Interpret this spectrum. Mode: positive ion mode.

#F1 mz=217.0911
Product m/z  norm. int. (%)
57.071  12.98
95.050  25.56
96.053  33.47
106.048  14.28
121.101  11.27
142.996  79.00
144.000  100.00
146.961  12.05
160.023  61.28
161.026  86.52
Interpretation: Small ions: 121.101 C9H13+, 95.050 C6H7O+. Formula: undetermined. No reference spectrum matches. tR 1.2 min.

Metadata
Species named by the depositors: Synechococcus and Environmental
Instrument: Q-Exactive HF
Preparation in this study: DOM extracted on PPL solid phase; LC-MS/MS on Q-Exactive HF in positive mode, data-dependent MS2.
Method: Q-Exactive HF, positive mode, MS2
Data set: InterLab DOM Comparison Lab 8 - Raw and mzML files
Tags: InterLab DOM Samples
Repository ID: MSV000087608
